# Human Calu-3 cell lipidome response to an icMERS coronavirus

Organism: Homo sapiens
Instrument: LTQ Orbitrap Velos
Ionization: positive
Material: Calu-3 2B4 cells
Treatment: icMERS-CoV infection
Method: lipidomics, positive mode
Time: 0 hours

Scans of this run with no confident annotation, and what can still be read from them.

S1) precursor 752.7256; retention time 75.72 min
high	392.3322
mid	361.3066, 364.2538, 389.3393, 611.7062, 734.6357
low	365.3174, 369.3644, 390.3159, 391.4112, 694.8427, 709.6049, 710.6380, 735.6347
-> Best ion formula, uncertain: C51H94NO2+. (p = 0.85).
Fragment ions: 392.3322 = C28H42N+

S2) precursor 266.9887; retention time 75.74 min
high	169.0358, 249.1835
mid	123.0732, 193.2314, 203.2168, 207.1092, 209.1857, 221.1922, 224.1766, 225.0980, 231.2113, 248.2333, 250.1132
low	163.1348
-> Likely inorganic or metal-containing ion. A better scan would help confirm this. (p = 0.78)

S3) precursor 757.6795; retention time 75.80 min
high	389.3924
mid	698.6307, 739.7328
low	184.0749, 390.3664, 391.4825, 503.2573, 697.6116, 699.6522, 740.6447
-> Best ion formula, uncertain: C51H90NaO2+. Another ion of the same compound would help confirm this. Some main peaks are unassigned, so the spectrum may be mixed.

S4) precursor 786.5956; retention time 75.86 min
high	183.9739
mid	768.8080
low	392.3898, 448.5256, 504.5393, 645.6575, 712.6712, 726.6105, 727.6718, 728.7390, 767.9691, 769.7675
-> Best ion formula, uncertain: C44H85NO8P+. A better scan would help confirm this. Some main peaks are unassigned, so the spectrum may be mixed.

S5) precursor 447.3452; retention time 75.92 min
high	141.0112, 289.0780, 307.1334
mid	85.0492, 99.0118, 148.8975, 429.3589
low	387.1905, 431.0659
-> Best ion formula, uncertain: C28H47O4+. A better scan would help confirm this. Some main peaks are unassigned, so the spectrum may be mixed.

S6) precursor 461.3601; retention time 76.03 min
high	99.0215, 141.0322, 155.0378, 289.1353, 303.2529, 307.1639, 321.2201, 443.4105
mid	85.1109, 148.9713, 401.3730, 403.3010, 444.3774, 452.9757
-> Best ion formula, uncertain: C29H49O4+. A better scan would help confirm this. Some main peaks are unassigned, so the spectrum may be mixed.

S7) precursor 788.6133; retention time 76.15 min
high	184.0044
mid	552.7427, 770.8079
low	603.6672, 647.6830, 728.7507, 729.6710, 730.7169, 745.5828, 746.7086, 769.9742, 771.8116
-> Best ion formula, uncertain: C44H87NO8P+.

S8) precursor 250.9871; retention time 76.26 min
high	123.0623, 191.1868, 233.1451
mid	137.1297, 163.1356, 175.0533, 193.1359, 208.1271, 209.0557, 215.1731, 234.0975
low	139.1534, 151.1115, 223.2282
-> Likely inorganic or metal-containing ion. A better scan would help confirm this. (p = 0.78)

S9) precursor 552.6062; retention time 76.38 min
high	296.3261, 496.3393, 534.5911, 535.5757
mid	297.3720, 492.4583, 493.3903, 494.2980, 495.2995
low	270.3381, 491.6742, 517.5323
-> Best ion formula, uncertain: C37H78NO+. A better scan would help confirm this.

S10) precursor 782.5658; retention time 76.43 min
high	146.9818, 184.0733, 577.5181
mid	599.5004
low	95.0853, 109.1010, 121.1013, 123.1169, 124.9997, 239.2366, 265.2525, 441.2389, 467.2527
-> The ion is C42H82NNaO8P+. Class: Glycerophospholipids. (p = 0.97).
Fragment ions: 95.0853 = C7H11+; 109.1010 = C8H13+; 146.9818 = C2H5NaO4P+; 467.2527 = C23H41NaO6P+; 599.5004 = C37H68NaO4+

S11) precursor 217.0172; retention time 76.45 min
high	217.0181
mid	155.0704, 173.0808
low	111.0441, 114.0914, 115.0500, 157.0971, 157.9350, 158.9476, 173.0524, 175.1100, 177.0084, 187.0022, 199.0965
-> Small ions: 111.0441 C6H7O2+.

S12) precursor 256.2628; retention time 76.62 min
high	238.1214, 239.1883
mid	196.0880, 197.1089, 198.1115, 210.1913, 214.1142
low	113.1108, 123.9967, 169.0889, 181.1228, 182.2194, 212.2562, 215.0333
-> Best ion formula, uncertain: C16H34NO+. Some main peaks are unassigned, so the spectrum may be mixed.

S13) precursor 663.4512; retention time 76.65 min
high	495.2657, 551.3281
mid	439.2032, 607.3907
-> [M+H]+ of C42H63O4P; best candidate, uncertain: Tris(2,4-di-tert-butylphenyl)phosphate, CC(C)(C)c1ccc(OP(=O)(Oc2ccc(C(C)(C)C)cc2C(C)(C)C)Oc2ccc(C(C)(C)C)cc2C(C)(C)C)c(C(C)(C)C)c1. Class: Organic phosphoric acids and derivatives. (p = 0.54).
Fragment ions: 439.2032 = C26H32O4P+; 495.2657 = C30H40O4P+; 551.3281 = C34H48O4P+; 607.3907 = C38H56O4P+
Chance of each structure for C42H63O4P [M+H]+: Tris(2,4-di-tert-butylphenyl)phosphate, CC(C)(C)c1ccc(OP(=O)(Oc2ccc(C(C)(C)C)cc2C(C)(C)C)Oc2ccc(C(C)(C)C)cc2C(C)(C)C)c(C(C)(C)C)c1 (0.54); tris(3,5-ditert-butylphenyl) phosphate, CC(C)(C)c1cc(OP(=O)(Oc2cc(C(C)(C)C)cc(C(C)(C)C)c2)Oc2cc(C(C)(C)C)cc(C(C)(C)C)c2)cc(C(C)(C)C)c1 (0.04); none of these (0.42)

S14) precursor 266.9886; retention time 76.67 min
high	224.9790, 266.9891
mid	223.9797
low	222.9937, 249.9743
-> Likely inorganic or metal-containing ion. (p = 0.80)

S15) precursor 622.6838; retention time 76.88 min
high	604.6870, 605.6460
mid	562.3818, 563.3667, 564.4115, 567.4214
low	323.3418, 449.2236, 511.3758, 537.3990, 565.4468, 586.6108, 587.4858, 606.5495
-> Best ion formula, uncertain: C42H88NO+. A better scan would help confirm this.

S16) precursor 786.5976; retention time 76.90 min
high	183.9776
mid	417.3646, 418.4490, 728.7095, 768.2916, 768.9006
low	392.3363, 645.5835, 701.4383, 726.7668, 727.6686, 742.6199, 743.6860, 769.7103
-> Best ion formula, uncertain: C44H85NO8P+. Class: Glycerophospholipids. (p = 0.74).
Fragment ions: 392.3363 = C21H46NO5+; 645.5835 = C42H77O4+

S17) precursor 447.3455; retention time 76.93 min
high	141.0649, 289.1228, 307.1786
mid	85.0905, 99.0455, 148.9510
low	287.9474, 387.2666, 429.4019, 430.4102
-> Best ion formula, uncertain: C28H47O4+. A better scan would help confirm this. Some main peaks are unassigned, so the spectrum may be mixed.

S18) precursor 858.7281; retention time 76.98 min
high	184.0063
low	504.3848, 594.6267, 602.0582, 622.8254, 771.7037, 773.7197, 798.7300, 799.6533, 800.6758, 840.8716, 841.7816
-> Best ion formula, uncertain: C50H101NO7P+. Another ion of the same compound would help confirm this.

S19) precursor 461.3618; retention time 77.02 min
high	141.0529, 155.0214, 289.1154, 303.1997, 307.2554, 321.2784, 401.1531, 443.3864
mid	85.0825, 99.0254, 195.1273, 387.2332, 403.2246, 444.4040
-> Best ion formula, uncertain: C29H49O4+. A better scan would help confirm this. Some main peaks are unassigned, so the spectrum may be mixed.

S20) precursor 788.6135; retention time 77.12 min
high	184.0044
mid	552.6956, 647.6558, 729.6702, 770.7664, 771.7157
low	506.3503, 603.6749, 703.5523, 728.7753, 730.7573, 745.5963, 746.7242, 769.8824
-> Best ion formula, uncertain: C44H87NO8P+.

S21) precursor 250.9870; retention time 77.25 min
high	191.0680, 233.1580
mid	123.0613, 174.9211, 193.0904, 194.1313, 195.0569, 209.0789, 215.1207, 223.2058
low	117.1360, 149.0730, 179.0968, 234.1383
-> Likely inorganic or metal-containing ion. A better scan would help confirm this. (p = 0.78)

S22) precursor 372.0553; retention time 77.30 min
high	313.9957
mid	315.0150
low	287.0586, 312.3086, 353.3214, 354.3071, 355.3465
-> Likely inorganic or metal-containing ion. A better scan would help confirm this. (p = 0.78)

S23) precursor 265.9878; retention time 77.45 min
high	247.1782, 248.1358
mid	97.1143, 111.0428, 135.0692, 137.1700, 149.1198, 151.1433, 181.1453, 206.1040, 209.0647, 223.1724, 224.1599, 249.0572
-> Likely inorganic or metal-containing ion. A better scan would help confirm this. (p = 0.78)

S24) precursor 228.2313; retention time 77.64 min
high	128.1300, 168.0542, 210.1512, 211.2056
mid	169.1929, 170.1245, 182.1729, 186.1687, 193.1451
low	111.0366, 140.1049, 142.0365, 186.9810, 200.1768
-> Best ion formula, uncertain: C14H30NO+. Some main peaks are unassigned, so the spectrum may be mixed.

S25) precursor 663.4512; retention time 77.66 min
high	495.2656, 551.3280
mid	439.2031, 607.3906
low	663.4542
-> [M+H]+ of C42H63O4P; best candidate, uncertain: Tris(2,4-di-tert-butylphenyl)phosphate, CC(C)(C)c1ccc(OP(=O)(Oc2ccc(C(C)(C)C)cc2C(C)(C)C)Oc2ccc(C(C)(C)C)cc2C(C)(C)C)c(C(C)(C)C)c1. (p = 0.54).
Fragment ions: 439.2031 = C26H32O4P+; 495.2656 = C30H40O4P+; 551.3280 = C34H48O4P+; 607.3906 = C38H56O4P+; 663.4542 = C42H64O4P+ (precursor)
Chance of each structure for C42H63O4P [M+H]+: Tris(2,4-di-tert-butylphenyl)phosphate, CC(C)(C)c1ccc(OP(=O)(Oc2ccc(C(C)(C)C)cc2C(C)(C)C)Oc2ccc(C(C)(C)C)cc2C(C)(C)C)c(C(C)(C)C)c1 (0.54); tris(3,5-ditert-butylphenyl) phosphate, CC(C)(C)c1cc(OP(=O)(Oc2cc(C(C)(C)C)cc(C(C)(C)C)c2)Oc2cc(C(C)(C)C)cc(C(C)(C)C)c2)cc(C(C)(C)C)c1 (0.04); none of these (0.42)

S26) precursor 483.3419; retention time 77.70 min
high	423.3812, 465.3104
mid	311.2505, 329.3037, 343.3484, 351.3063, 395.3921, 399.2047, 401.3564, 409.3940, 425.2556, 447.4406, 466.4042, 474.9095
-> Best ion formula, uncertain: C29H48NaO4+. Another ion of the same compound would help confirm this.

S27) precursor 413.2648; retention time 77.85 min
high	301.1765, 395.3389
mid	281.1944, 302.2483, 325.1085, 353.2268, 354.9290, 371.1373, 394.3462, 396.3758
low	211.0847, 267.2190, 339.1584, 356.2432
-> Best ion formula, uncertain: C24H38NaO4+.

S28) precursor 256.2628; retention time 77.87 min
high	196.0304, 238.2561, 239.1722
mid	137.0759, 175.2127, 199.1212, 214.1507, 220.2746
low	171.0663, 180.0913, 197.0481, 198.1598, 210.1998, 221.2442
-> Best ion formula, uncertain: C16H34NO+. Some main peaks are unassigned, so the spectrum may be mixed.

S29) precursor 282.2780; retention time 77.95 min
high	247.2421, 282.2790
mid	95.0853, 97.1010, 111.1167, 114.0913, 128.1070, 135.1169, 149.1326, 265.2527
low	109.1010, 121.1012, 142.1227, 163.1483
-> Tentatively the lipid FA 18:1 amide (C18H35NO, [M+H]+). (p = 0.61).
Fragment ions: 95.0853 = C7H11+; 97.1010 = C7H13+; 109.1010 = C8H13+; 111.1167 = C8H15+; 114.0913 = C6H12NO+; 121.1012 = C9H13+; 128.1070 = C7H14NO+; 135.1169 = C10H15+; 142.1227 = C8H16NO+; 149.1326 = C11H17+; 247.2421 = C18H31+; 265.2527 = C18H33O+; 282.2790 = C18H36NO+ (precursor)
